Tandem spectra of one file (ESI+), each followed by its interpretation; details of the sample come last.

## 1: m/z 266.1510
266.151	999	C13H25KNO2+ precursor
246.156	80
223.116	109
137.060	111
135.117	61	C10H15+
109.101	71	C8H13+
95.086	100	C7H11+
93.070	61	C7H9+
84.960	84
84.081	62	C5H10N+
81.070	114	C6H9+
69.070	99	C5H9+
56.965	131
55.055	69	C4H7+
Call: Best ion formula, uncertain: C13H25KNO2+. This ion alone may not settle the call. Estimated probability 0.55. Observed at 5.0 min.

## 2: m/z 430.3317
430.332	269	C27H44NO3+ precursor
413.324	124
412.321	999	C27H42NO2+ (H2O lost)
271.205	84	C19H27O+
161.133	49	C12H17+
140.109	22
119.087	24
112.077	178
95.087	23
84.082	47
Call: Likely formula C27H43NO3 ([M+H]+, ion C27H44NO3+). This scan alone may not settle the call. Estimated probability 0.92. Observed at 4.9 min.
Possible structures for C27H43NO3 [M+H]+ (probability): CC1CNC2C(C)C3C(CC4C5CCC6CC(=O)CCC6(C)C5CCC43C)OC2(O)C1 (in silico), p=0.09; CC1CNC2C(C)C3CCC4C5CCC6CC(O)CCC6(C)C5CC4(C)C3OC23OC13, p=0.03; CC1CNC2(OC3CC4C5CCC6CC(=O)CCC6(C)C5CCC4(C)C3C2C)C(O)C1 (in silico), p=0.03; not listed, p=0.85

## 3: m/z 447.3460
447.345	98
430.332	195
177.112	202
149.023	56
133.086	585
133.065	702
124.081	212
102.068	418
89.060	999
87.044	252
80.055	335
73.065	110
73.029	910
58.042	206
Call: Small ions: 89.060 C4H9O2+, 87.044 C4H7O2+, 73.065 C4H9O+, 73.029 C3H5O2+. Possible markers: 89.060 (polyethylene glycol unit). Observed at 4.6 min.

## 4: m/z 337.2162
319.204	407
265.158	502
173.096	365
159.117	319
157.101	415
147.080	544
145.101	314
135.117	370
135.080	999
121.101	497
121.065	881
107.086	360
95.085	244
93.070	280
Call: Small ions: 159.117 C12H15+, 157.101 C12H13+, 145.101 C11H13+, 135.117 C10H15+, 135.080 C9H11O+, 121.101 C9H13+, 121.065 C8H9O+, 107.086 C8H11+, 95.085 C7H11+, 93.070 C7H9+. Observed at 4.9 min.

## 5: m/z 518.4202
518.421	158	C32H56NO4+ precursor
454.171	72
449.165	34
431.154	35
411.129	21
201.164	52	C15H21+
145.102	22
144.102	528	C7H14NO2+
133.086	36
116.107	55	C6H14NO+
98.096	51	C6H12N+
89.060	67
88.039	999	C3H6NO2+
71.086	27
Call: Best ion formula, uncertain: C32H56NO4+. Estimated probability 0.57. Observed at 6.0 min.

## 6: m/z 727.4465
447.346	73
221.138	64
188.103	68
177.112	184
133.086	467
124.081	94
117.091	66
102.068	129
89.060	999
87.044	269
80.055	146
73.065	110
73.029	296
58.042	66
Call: Small ions: 117.091 C6H13O2+, 89.060 C4H9O2+, 87.044 C4H7O2+, 73.065 C4H9O+, 73.029 C3H5O2+. Possible markers: 89.060 (polyethylene glycol unit). Observed at 5.2 min.

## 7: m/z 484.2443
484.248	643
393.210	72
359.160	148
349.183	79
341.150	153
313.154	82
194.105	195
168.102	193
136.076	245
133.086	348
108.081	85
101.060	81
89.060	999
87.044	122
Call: Small ions: 136.076 C8H10NO+, 108.081 C7H10N+, 101.060 C5H9O2+, 89.060 C4H9O2+, 87.044 C4H7O2+. Possible markers: 136.076 (tyrosine immonium), 89.060 (polyethylene glycol unit). Observed at 3.3 min.

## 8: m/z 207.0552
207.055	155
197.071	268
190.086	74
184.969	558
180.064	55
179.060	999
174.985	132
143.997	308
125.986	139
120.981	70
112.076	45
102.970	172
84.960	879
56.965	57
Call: The ion is C13H7N2O+. This ion alone may not settle the call. Much of the strong signal is not assigned to this ion. Observed at 4.1 min.

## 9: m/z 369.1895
369.188	999	C17H30NaO7+ precursor
309.167	446	C15H26NaO5+ (C2H4O2 lost)
249.146	100	C13H22NaO3+
167.068	151	C7H12NaO3+
149.133	230	C11H17+
147.080	85	C10H11O+
123.117	147	C9H15+
121.101	83	C9H13+
109.101	87	C8H13+
107.086	172	C8H11+
95.086	104	C7H11+
93.070	121	C7H9+
81.070	149	C6H9+
67.055	103	C5H7+
Call: Likely formula C17H30O7 ([M+Na]+, ion C17H30NaO7+). Estimated probability 0.76. Observed at 4.8 min.

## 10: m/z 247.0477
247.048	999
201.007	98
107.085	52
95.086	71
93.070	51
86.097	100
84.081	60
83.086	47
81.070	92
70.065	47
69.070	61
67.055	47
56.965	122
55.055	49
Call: Small ions: 95.086 C7H11+, 93.070 C7H9+, 84.081 C5H10N+, 83.086 C6H11+, 81.070 C6H9+, 70.065 C4H8N+, 69.070 C5H9+, 67.055 C5H7+, 55.055 C4H7+. Possible markers: 84.081 (lysine or pipecolate immonium), 70.065 (proline immonium). Observed at 4.1 min.

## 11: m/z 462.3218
428.286	58
427.284	492	C27H39O4+ (H2O + NH3 lost)
409.274	105	C27H37O3+ (2 H2O + NH3 lost)
325.201	54	C18H29O5+
265.180	77	C16H25O3+
205.159	115	C14H21O+
187.148	47	C14H19+
123.080	68	C8H11O+
109.101	68	C8H13+
107.086	55	C8H11+
95.086	65	C7H11+
88.039	999
81.070	52	C6H9+
60.045	191
Call: Best ion formula, uncertain: C27H44NO5+. This scan alone may not settle the call. Estimated probability 0.83. Observed at 5.4 min.

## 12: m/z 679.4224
447.347	70
177.112	172	C8H17O4+
133.086	534
102.067	89
89.060	999	C4H9O2+
87.044	331	C4H7O2+
85.101	85	C6H13+
81.070	74	C6H9+
80.055	97
73.065	86	C4H9O+
73.029	198	C3H5O2+
71.086	126	C5H11+
71.049	98	C4H7O+
57.070	77	C4H9+
Call: Tentatively CCCCCCCCCCOCCOCCOCCOCCOCCOCCOCCOCCOCCOCCOCC(=O)O or a related isomer (C32H64O13, [M+Na]+). This ion alone may not settle the call. Estimated probability 0.57. Observed at 6.2 min.

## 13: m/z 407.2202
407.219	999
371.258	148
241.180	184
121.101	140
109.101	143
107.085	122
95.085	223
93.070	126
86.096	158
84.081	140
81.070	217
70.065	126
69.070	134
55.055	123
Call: Candidate ion formulas, none certain: C18H35N2O6S+, score 0.11. Small ions: 121.101 C9H13+, 109.101 C8H13+, 107.085 C8H11+, 95.085 C7H11+, 93.070 C7H9+, 86.096 C5H12N+, 84.081 C5H10N+, 81.070 C6H9+, 70.065 C4H8N+, 69.070 C5H9+, 55.055 C4H7+. Possible markers: 86.096 (leucine or isoleucine immonium), 84.081 (lysine or pipecolate immonium), 70.065 (proline immonium). Observed at 4.9 min.

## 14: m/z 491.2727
491.275	833	C22H45NaO8P+ precursor
399.227	222	C19H37NaO5P+ (C3H8O3 lost)
293.211	108
251.029	655	C6H13NaO7P+
233.190	216	C16H25O+
215.179	135	C16H23+
195.003	326	C3H9NaO6P+
176.992	999	C3H7NaO5P+
175.148	145	C13H19+
133.101	148
121.101	112	C9H13+
95.086	188	C7H11+
89.060	167	C4H9O2+
81.070	160	C6H9+
Call: Tentatively the lipid LPG O-16:1 (C22H45O8P, [M+Na]+). This ion alone may not settle the call. Estimated probability 0.69. Observed at 6.1 min.

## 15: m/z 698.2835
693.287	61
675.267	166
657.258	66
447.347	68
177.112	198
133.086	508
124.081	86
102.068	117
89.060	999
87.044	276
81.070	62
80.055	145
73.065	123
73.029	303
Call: Small ions: 89.060 C4H9O2+, 87.044 C4H7O2+, 81.070 C6H9+, 73.065 C4H9O+, 73.029 C3H5O2+. Possible markers: 89.060 (polyethylene glycol unit). Observed at 5.2 min.

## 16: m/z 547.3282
547.328	277	C32H43N4O4+ precursor
423.248	108
422.244	999	C25H32N3O3+
255.149	837	C16H19N2O+
230.162	94
229.159	293	C16H21O+
171.117	145	C13H15+
145.101	217	C11H13+
133.086	145
131.086	78	C10H11+
117.070	74	C9H9+
95.049	126	C6H7O+
89.060	342
73.029	139	C3H5O2+
Call: Best ion formula, uncertain: C32H43N4O4+. Estimated probability 0.63. Observed at 5.3 min.

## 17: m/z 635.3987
635.398	999	C30H60NaO12+ precursor
577.393	146
447.345	59	C28H47O4+
203.143	117	C14H19O+
177.112	138	C8H17O4+
133.086	401
102.068	94
89.060	777	C4H9O2+
87.044	231	C4H7O2+
80.055	59
73.029	162	C3H5O2+
71.086	84	C5H11+
71.049	61	C4H7O+
69.034	118	C4H5O+
Call: Tentatively CCCCCCCCCCOCCOCCOCCOCCOCCOCCOCCOCCOCCOCC(=O)O or a related isomer (C30H60O12, [M+Na]+). This ion alone may not settle the call. Estimated probability 0.63. Observed at 6.2 min.

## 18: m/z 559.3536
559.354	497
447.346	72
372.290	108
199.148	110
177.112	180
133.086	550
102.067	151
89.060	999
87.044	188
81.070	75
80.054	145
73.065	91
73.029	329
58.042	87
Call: Small ions: 89.060 C4H9O2+, 87.044 C4H7O2+, 81.070 C6H9+, 73.065 C4H9O+, 73.029 C3H5O2+. Possible markers: 89.060 (polyethylene glycol unit). Observed at 5.5 min.

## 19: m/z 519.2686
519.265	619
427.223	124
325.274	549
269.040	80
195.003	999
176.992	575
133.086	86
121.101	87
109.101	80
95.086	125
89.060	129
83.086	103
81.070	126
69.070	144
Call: Small ions: 121.101 C9H13+, 109.101 C8H13+, 95.086 C7H11+, 89.060 C4H9O2+, 83.086 C6H11+, 81.070 C6H9+, 69.070 C5H9+. Observed at 5.8 min.

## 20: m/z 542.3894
415.183	57
385.207	65	C16H33O10+
177.112	137	C8H17O4+
147.065	103	C6H11O4+
133.086	426
131.070	113	C6H11O3+
103.075	90	C5H11O2+
103.039	999	C4H7O3+
89.060	801	C4H9O2+
87.044	301	C4H7O2+
85.101	197	C6H13+
71.086	192	C5H11+
59.050	93	C3H7O+
57.070	218	C4H9+
Call: [M+NH4]+ of C26H52O10; probably CCCCCCCCCCOCCOCCOCCOCCOCCOCCOCCOCC(=O)O or a near isomer. Class: Carboxylic acids and derivatives. Estimated probability 0.74. Observed at 6.2 min.
Possible structures for C26H52O10 [M+NH4]+ (probability): CCCCCCCCCCOCCOCCOCCOCCOCCOCCOCCOCC(=O)O, p=0.74; not listed, p=0.26

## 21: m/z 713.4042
339.196	427	C22H27O3+
265.159	138	C19H21O+
177.112	170
147.081	139	C10H11O+
135.080	94	C9H11O+
133.086	538
121.065	175	C8H9O+
102.068	101
89.060	999
87.044	292	C4H7O2+
80.055	139
73.065	129	C4H9O+
73.029	290	C3H5O2+
59.050	116	C3H7O+
Call: Best ion formula, uncertain: C44H57O8+. Estimated probability 0.63. Observed at 4.4 min.

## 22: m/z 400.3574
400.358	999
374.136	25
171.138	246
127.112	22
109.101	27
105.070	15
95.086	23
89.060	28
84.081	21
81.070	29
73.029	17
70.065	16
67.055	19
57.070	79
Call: The ion is C27H46NO+. This ion alone may not settle the call. Observed at 5.3 min.

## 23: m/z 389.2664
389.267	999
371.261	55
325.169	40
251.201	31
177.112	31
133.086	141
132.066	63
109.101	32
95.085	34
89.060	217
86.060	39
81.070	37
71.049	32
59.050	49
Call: Small ions: 132.066 C5H10NO3+, 109.101 C8H13+, 95.085 C7H11+, 89.060 C4H9O2+, 86.060 C4H8NO+, 81.070 C6H9+, 71.049 C4H7O+, 59.050 C3H7O+. Possible markers: 89.060 (polyethylene glycol unit). Observed at 6.0 min.

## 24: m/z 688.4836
447.347	51
357.147	47
189.112	53	C9H17O4+
177.112	64	C8H17O4+
175.133	41	C9H19O3+
133.086	135
131.070	999	C6H11O3+
117.091	129	C6H13O2+
115.075	51	C6H11O2+
103.075	159	C5H11O2+
89.060	281	C4H9O2+
87.044	81	C4H7O2+
73.029	95	C3H5O2+
59.050	921	C3H7O+
Call: [M+NH4]+ of C33H66O13; best candidate, uncertain: CC(O)COC(C)COC(C)COC(C)COC(C)COC(C)COC(C)COC(C)COC(C)COC(C)COCCC(=O)O. Estimated probability 0.65. Observed at 5.5 min.
Possible structures for C33H66O13 [M+NH4]+ (probability): CC(O)COC(C)COC(C)COC(C)COC(C)COC(C)COC(C)COC(C)COC(C)COC(C)COCCC(=O)O, p=0.65; not listed, p=0.35

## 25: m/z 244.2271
244.227	999	C14H30NO2+ precursor
199.225	22
198.222	354	C13H28N+ (CH2O2 lost)
124.120	21
123.117	73	C9H15+
95.086	21	C7H11+
86.096	60	C5H12N+
85.101	64	C6H13+
82.073	26
81.070	130	C6H9+
76.040	219	C2H6NO2+
71.086	117	C5H11+
67.055	26	C5H7+
57.070	192	C4H9+
Call: [M+H]+ of C14H29NO2; probably 2-(dodecylamino)acetic acid, CCCCCCCCCCCCNCC(=O)O or a near isomer. Class: Carboxylic acids and derivatives. Estimated probability 0.78. Observed at 5.3 min.
Possible structures for C14H29NO2 [M+H]+ (probability): 2-(dodecylamino)acetic acid, CCCCCCCCCCCCNCC(=O)O, p=0.78; not listed, p=0.22

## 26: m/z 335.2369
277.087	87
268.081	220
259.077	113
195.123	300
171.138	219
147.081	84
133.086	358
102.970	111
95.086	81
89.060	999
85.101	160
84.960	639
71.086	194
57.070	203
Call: Small ions: 171.138 C10H19O2+, 95.086 C7H11+, 89.060 C4H9O2+, 85.101 C6H13+, 71.086 C5H11+, 57.070 C4H9+. Possible markers: 89.060 (polyethylene glycol unit). Observed at 6.1 min.

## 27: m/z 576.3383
319.227	353	C20H31O3+
259.205	809	C18H27O+
241.195	756	C18H25+
201.164	999	C15H21+
185.133	576	C14H17+
159.117	505	C12H15+
147.117	367	C11H15+
145.101	528	C11H13+
133.101	450
133.086	358
119.086	396	C9H11+
95.086	429	C7H11+
89.060	782	C4H9O2+
81.070	370	C6H9+
Call: Likely formula C28H46O11 ([M+NH4]+, ion C28H50NO11+). Estimated probability 0.81. Observed at 5.8 min.

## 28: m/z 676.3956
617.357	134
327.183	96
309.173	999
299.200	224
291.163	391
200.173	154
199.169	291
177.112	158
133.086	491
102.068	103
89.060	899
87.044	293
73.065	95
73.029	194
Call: Small ions: 89.060 C4H9O2+, 87.044 C4H7O2+, 73.065 C4H9O+, 73.029 C3H5O2+. Possible markers: 89.060 (polyethylene glycol unit). Observed at 5.9 min.

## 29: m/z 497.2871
437.213	164
377.193	80	C14H34O9P+
326.277	79
325.273	999	C20H37O3+
175.148	144	C13H19+
155.010	145	C3H8O5P+
121.101	74	C9H13+
119.085	83	C9H11+
109.101	78	C8H13+
98.985	86
95.087	139
83.087	102
81.071	136
69.071	108
Call: Likely formula C23H45O9P ([M+H]+, ion C23H46O9P+). Estimated probability 0.93. Observed at 5.8 min.

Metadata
Species: Homo sapiens
MS platform: Q Exactive
Study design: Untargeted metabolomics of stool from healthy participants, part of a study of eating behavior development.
Method: C18 RP-UHPLC, Q Exactive, positive mode
Material: stool
Extract: ethanol-water (9:1)
Clinical group: healthy
Data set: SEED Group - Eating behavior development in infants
